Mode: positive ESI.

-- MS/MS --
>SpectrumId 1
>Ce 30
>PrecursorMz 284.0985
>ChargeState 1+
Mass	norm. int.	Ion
153.0612	23
152.0566	1000	C5H6N5O+
Interpretation: Tentatively Guanosine, Nc1nc2c(ncn2C2OC(CO)C(O)C2O)c(=O)[nH]1 or a related isomer (C10H13N5O5, [M+H]+). Observed at 2.5 min.
Candidates for C10H13N5O5 [M+H]+, with the chance of each: Guanosine, Nc1nc2c(ncn2C2OC(CO)C(O)C2O)c(=O)[nH]1 (0.17); Nc1c2ncn(C3OC(CO)C(O)C3O)c2nc[n+]1[O-] (0.05); Crotonoside, Nc1nc(O)nc2c1ncn2C1OC(CO)C(O)C1O (0.03); something else (0.75)

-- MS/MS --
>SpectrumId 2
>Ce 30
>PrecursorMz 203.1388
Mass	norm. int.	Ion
203.1390	1000	C9H19N2O3+ (precursor)
186.0759	27
168.0649	44
158.1178	8
157.1335	46	C8H17N2O+ loss of CH2O2
156.0919	7
148.9767	58
145.0494	44
144.0655	166	C6H10NO3+ loss of C3H9N
142.0863	16	C7H12NO2+ loss of C2H7NO
138.0549	258
130.9663	16
127.0388	8
126.0549	104	C6H8NO2+ loss of C3H11NO
116.0706	46	C5H10NO2+ loss of C4H9NO
102.0917	60	C5H12NO+
100.1125	16	C6H14N+
98.0605	53	C5H8NO+
97.0288	23	C5H5O2+
96.0447	32	C5H6NO+
86.0970	9
85.0289	166	C4H5O2+
84.0448	31	C4H6NO+
70.0656	8
62.0607	24	C2H8NO+
60.0815	114	C3H10N+
60.0451	100	C2H6NO+
58.0658	33	C3H8N+
Interpretation: Composition C9H19N2O3+; not identified further. Observed at 2.5 min.

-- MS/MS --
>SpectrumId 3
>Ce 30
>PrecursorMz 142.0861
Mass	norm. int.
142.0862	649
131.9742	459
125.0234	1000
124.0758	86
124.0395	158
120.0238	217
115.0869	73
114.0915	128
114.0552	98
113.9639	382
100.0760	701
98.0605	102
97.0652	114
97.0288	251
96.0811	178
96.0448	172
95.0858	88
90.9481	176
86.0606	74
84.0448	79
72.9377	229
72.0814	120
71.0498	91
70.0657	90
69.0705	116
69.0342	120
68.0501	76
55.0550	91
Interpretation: Composition C7H12NO2+; not identified further. The spectrum may be mixed. Observed at 2.5 min.

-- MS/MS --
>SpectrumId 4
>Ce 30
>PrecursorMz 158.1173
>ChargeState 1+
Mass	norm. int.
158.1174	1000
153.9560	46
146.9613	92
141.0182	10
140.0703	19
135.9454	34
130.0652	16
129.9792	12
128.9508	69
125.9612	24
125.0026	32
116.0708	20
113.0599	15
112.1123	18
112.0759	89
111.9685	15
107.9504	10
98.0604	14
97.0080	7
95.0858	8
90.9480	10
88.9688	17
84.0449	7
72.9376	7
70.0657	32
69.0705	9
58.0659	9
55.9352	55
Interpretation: C8H16NO2+; most likely C8H15NO2 as [M+H]+. No structure assigned. Observed at 2.5 min.

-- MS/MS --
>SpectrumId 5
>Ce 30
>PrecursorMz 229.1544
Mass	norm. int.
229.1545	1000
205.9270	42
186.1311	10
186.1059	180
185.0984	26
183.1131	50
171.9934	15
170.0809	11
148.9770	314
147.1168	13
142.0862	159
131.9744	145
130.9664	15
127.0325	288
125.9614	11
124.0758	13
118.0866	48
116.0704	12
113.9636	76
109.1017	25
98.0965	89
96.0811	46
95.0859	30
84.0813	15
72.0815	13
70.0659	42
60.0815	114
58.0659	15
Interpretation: Ion formula probably C11H21N2O3+. The call may need more than this one scan. Observed at 2.4 min.

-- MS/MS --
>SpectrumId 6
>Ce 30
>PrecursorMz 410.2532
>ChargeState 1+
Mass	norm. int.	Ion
401.4497	20
167.0327	21
149.0233	549	C8H5O3+
132.1019	809	C6H14NO2+
86.0969	1000	C5H12N+
57.0706	167	C4H9+
Interpretation: Ion formula probably C22H36NO6+. Observed at 2.5 min.

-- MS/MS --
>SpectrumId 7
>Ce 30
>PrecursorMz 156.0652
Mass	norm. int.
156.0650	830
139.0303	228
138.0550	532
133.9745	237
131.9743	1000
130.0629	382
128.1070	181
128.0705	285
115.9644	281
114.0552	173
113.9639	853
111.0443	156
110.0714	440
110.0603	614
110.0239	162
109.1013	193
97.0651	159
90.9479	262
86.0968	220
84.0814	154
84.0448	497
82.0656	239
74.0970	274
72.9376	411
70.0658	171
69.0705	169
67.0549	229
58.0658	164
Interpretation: Ion formula probably C7H10NO3+. This ion alone may not settle the call. The spectrum may be mixed. Observed at 2.5 min.

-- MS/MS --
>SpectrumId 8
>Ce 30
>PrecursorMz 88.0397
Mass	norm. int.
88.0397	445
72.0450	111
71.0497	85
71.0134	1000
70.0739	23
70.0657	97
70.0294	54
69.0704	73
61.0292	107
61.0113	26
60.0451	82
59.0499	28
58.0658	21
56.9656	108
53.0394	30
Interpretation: Mass differences fit NH3 to 71.0134, HCN to 61.0292. By mass alone: 72.0450 C3H6NO+, 71.0134 C3H3O2+, 70.0294 C3H4NO+, 61.0292 C2H5O2+, 60.0451 C2H6NO+. No confident formula. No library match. Observed at 2.5 min.

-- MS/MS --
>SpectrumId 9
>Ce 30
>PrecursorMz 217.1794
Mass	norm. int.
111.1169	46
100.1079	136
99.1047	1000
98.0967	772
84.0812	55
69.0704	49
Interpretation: Ion formula probably C12H25O3+. This scan alone may not settle the call. The spectrum may be mixed. Observed at 2.5 min.

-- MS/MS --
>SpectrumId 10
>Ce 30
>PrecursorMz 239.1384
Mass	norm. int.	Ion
239.1388	141	C12H19N2O3+ (precursor)
135.9700	29
132.0888	46
131.0856	28
95.0860	23
85.0845	32
84.0813	1000	C5H10N+
Interpretation: Ion formula probably C12H19N2O3+. Observed at 2.5 min.

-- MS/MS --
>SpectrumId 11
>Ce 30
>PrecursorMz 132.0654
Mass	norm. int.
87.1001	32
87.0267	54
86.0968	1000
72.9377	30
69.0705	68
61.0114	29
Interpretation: Ion formula probably C5H10NO3+. Some main peaks are unassigned, so the spectrum may be mixed. The spectrum may be mixed. Observed at 2.5 min.

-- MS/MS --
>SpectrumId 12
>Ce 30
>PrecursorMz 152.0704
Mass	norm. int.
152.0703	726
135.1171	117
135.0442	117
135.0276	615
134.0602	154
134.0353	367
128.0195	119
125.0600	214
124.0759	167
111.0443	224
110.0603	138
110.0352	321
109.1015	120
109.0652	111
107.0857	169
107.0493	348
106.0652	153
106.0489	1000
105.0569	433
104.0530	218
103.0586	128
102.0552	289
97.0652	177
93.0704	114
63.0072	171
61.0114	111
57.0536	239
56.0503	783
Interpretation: Composition C8H10NO2+; not identified further. The spectrum may be mixed. Observed at 2.5 min.

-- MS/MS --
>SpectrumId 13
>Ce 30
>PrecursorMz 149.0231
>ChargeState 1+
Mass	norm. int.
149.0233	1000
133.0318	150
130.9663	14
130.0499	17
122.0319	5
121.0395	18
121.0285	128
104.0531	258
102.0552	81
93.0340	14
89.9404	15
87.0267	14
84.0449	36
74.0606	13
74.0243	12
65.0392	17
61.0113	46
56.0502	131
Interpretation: Ion formula probably C8H5O3+. Possibly formed in the source. Observed at 2.5 min.

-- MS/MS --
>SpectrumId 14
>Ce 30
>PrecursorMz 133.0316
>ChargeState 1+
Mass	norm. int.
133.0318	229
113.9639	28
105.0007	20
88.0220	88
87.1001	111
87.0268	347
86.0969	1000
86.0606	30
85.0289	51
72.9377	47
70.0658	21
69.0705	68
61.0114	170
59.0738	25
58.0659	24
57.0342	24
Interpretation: Mass differences fit CH2O2 to 87.0268. By mass alone: 85.0289 C4H5O2+, 69.0705 C5H9+. No confident formula. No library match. Observed at 2.5 min.

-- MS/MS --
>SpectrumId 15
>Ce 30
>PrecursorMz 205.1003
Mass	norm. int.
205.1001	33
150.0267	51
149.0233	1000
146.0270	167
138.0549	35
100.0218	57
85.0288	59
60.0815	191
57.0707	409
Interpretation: By mass alone: 85.0288 C4H5O2+, 60.0815 C3H10N+. No confident formula. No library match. The spectrum may be mixed. Observed at 2.5 min.

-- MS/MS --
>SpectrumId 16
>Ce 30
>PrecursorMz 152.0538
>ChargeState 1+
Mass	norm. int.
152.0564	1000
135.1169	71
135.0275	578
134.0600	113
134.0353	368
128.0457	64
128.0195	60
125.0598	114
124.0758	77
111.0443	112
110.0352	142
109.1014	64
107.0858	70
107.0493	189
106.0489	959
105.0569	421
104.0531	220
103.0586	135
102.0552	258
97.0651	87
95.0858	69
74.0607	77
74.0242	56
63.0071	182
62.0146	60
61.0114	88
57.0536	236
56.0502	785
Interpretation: Mass differences fit NH3 to 135.0275, CH2O2 to 106.0489. By mass alone: 102.0552 C4H8NO2+. No confident formula. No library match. The spectrum may be mixed. Observed at 2.5 min.

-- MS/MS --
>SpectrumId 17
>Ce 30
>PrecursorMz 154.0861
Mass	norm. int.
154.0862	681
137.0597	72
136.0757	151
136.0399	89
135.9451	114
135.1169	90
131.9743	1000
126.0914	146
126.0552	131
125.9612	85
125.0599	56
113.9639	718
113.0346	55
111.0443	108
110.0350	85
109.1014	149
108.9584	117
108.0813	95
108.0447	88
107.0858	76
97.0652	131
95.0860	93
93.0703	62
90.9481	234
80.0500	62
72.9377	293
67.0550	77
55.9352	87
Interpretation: Ion formula probably C8H12NO2+. The spectrum may be mixed. Observed at 2.5 min.

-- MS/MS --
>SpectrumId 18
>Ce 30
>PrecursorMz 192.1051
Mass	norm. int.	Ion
192.1037	325	C8H18NO2S+ (precursor)
178.0255	22
174.0544	22
168.9398	21
160.0504	28
150.0266	32
148.0760	43
146.0601	23
146.0269	207
134.0811	63
134.0349	33
133.0519	42
133.0318	1000	C5H9O2S+ loss of C3H9N
117.0573	26
116.0499	44
100.0220	42	C4H6NS+ loss of C4H12O2
88.0397	51	C3H6NO2+
87.0268	53	C4H7S+
85.0288	21
74.0968	25
60.0815	168	C3H10N+
Interpretation: Ion formula probably C8H18NO2S+. Observed at 2.5 min.

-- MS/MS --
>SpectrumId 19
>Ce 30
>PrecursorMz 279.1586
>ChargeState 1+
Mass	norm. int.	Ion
167.0338	25
150.0268	52
149.0233	1000	C8H5O3+
57.0707	277	C4H9+
Interpretation: Tentatively Dibutyl phthalate, CCCCOC(=O)c1ccccc1C(=O)OCCCC or a related isomer (C16H22O4, [M+H]+). Observed at 2.5 min.
Candidates for C16H22O4 [M+H]+, with the chance of each: Dibutyl phthalate, CCCCOC(=O)c1ccccc1C(=O)OCCCC (0.55); Diisobutyl phthalate, CC(C)COC(=O)c1ccccc1C(=O)OCC(C)C (0.11); something else (0.34)

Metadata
Organism or sample type: Mus musculus
Mass spectrometer: Thermo Q Exactive Orbitrap
Run details: time: day 21 after surgery; material: kidney; method: positive mode; strain: C57BL/6; treatment: sham surgery; chromatography: Reversed phase; ACQUITY UPLC® HSS T3 column
Project: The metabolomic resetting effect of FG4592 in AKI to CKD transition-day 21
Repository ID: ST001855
